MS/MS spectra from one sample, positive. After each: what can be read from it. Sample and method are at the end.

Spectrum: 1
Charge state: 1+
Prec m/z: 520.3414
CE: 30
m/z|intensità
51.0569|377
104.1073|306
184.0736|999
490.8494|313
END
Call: Probably LPC 18:2, C26H50NO7P, as [M+H]+. Confidence 0.81. Retention time: 1.5 min.
Peak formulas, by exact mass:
- m/z 104.1073 C5H14NO+
- m/z 184.0736 C5H15NO4P+

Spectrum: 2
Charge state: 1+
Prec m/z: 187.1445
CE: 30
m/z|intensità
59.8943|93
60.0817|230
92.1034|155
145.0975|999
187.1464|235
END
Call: Tentative composition C9H19N2O2+. This scan alone may not settle the call. Confidence 0.82. The spectrum may be mixed. Retention time: 1.4 min.
Peak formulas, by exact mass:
- m/z 60.0817 C3H10N+
- m/z 145.0975 C6H13N2O2+ loss of C3H6
- m/z 187.1464 precursor

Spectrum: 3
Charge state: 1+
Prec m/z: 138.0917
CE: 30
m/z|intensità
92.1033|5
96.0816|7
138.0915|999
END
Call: Ion formula C8H12NO+; adduct and structure open. This scan alone may not settle the call. Confidence 0.98. Retention time: 1.5 min.
Peak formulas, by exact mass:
- m/z 96.0816 C6H10N+ loss of C2H2O
- m/z 138.0915 precursor
Chance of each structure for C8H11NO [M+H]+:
- 0.14 2-Acetyl-1-ethylpyrrole, CCn1cccc1C(C)=O
- 0.86 none of these

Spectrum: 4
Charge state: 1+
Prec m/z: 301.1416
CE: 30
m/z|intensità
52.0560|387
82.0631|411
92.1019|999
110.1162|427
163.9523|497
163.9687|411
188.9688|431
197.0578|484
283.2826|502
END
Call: Ion formula C16H22NaO4+; adduct and structure open. Another ion of the same compound would help confirm this. Much of the strong signal is not assigned to this ion. Retention time: 1.4 min.

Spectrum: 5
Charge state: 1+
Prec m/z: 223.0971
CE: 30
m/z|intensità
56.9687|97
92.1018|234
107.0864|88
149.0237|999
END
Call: [M+H]+ of C12H14O4; a weak lead is Diethyl phthalate, CCOC(=O)c1ccccc1C(=O)OCC or something close to it. Confidence 0.50. The spectrum may be mixed. Retention time: 1.5 min.
Peak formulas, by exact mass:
- m/z 107.0864 C8H11+
- m/z 149.0237 C8H5O3+ loss of C4H10O
Chance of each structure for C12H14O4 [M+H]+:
- 0.48 Diethyl phthalate, CCOC(=O)c1ccccc1C(=O)OCC
- 0.16 Monobutyl phthalate, CCCCOC(=O)c1ccccc1C(=O)O
- 0.36 none of these

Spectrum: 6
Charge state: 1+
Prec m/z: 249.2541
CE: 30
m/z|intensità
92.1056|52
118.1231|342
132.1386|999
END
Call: By mass alone: 132.1386 C7H18NO+, 118.1231 C6H16NO+. Retention time: 1.5 min.

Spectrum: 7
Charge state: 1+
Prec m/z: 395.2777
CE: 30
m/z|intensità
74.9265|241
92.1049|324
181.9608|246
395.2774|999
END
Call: Tentative composition C21H40NaO5+. Another ion of the same compound would help confirm this. Retention time: 1.5 min.

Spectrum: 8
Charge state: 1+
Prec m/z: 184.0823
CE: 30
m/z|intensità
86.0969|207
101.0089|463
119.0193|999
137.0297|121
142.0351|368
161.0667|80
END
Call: Precursor loses C3H6 to 142.0351. Retention time: 1.5 min.

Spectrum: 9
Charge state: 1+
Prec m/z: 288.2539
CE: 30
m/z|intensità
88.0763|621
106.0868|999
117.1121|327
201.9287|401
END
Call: [M+H]+ of C16H33NO3; a weak lead is Lauryl diethanolamide, CCCCCCCCCCCC(=O)N(CCO)CCO or something close to it. Confidence 0.69. Retention time: 1.5 min.
Peak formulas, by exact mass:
- m/z 88.0763 C4H10NO+
- m/z 106.0868 C4H12NO2+
Chance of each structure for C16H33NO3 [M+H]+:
- 0.69 Lauryl diethanolamide, CCCCCCCCCCCC(=O)N(CCO)CCO
- 0.31 none of these

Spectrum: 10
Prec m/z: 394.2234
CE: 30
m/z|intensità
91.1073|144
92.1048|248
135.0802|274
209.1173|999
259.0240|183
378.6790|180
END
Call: Likely Bisphenol A bis(2,3-dihydroxypropyl) ether, CC(C)(c1ccc(OCC(O)CO)cc1)c1ccc(OCC(O)CO)cc1 (C21H28O6, [M+NH4]+). This scan alone may not settle the call. Confidence 0.84. Retention time: 1.4 min.
Peak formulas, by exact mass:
- m/z 135.0802 C9H11O+
- m/z 209.1173 C12H17O3+ (piece *C(C)(C)c1ccc(OCC(O)CO)cc1)
Chance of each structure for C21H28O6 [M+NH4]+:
- 0.84 Bisphenol A bis(2,3-dihydroxypropyl) ether, CC(C)(c1ccc(OCC(O)CO)cc1)c1ccc(OCC(O)CO)cc1
- 0.16 none of these

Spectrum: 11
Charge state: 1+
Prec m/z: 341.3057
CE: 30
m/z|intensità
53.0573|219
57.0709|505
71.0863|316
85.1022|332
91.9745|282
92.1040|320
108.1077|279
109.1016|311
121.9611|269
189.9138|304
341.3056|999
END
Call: Ion formula C21H41O3+; adduct and structure open. Retention time: 1.5 min.

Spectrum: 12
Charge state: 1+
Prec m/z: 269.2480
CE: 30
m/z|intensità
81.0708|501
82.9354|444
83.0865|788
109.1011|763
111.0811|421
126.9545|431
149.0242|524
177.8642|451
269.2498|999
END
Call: Tentative composition C17H33O2+. Confidence 0.70. The spectrum may be mixed. Retention time: 1.5 min.
Peak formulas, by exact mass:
- m/z 81.0708 C6H9+
- m/z 83.0865 C6H11+
- m/z 109.1011 C8H13+
- m/z 111.0811 C7H11O+
- m/z 269.2498 precursor
Chance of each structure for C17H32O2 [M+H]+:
- 0.11 12Z-Pentadecenyl acetate, CCC=CCCCCCCCCCCCOC(C)=O
- 0.05 10Z-Pentadecenyl acetate, CCCCC=CCCCCCCCCCOC(C)=O
- 0.04 tetradec-9-enyl propanoate, CCCCC=CCCCCCCCCOC(=O)CC
- 0.80 none of these

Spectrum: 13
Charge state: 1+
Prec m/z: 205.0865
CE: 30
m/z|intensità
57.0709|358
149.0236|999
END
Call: Tentative composition C12H13O3+. Confidence 0.83. Retention time: 1.5 min.
Peak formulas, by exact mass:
- m/z 57.0709 C4H9+
- m/z 149.0236 C8H5O3+ loss of C4H8
Chance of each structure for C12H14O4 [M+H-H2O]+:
- 0.30 Monobutyl phthalate, CCCCOC(=O)c1ccccc1C(=O)O
- 0.07 Diethyl phthalate, CCOC(=O)c1ccccc1C(=O)OCC
- 0.63 none of these

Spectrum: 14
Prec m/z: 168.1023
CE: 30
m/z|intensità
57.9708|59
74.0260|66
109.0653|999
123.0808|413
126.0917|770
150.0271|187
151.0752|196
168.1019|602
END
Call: Ion C9H14NO2+, likely [M+H]+ of C9H13NO2; structure open. Confidence 0.76. Retention time: 1.5 min.
Peak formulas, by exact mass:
- m/z 109.0653 C7H9O+ loss of C2H5NO
- m/z 123.0808 C8H11O+ loss of CH3NO
- m/z 126.0917 C7H12NO+ loss of C2H2O
- m/z 168.1019 precursor
Chance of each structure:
- 0.48 Azaspirodecanedione, O=C1CC2(CCCC2)CC(=O)N1 as [M+H]+
- 0.12 p-Tolyl acetate, CC(=O)Oc1ccc(C)cc1 as [M+NH4]+
- 0.04 o-Tolyl acetate, CC(=O)Oc1ccccc1C as [M+NH4]+
- 0.36 none of these

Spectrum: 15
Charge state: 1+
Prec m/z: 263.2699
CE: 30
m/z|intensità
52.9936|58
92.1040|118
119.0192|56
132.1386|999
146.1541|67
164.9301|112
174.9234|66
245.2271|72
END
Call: Tentative composition C14H35N2O2+. This scan alone may not settle the call. Confidence 0.82. Retention time: 1.5 min.
Peak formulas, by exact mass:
- m/z 132.1386 C7H18NO+
- m/z 146.1541 C8H20NO+

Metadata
Organism: Homo sapiens
MS platform: Thermo Q Exactive Orbitrap
Strain: A375
Extract: methanol
Material: melanoma cells
Method: positive ion mode, C18 reversed phase
Sample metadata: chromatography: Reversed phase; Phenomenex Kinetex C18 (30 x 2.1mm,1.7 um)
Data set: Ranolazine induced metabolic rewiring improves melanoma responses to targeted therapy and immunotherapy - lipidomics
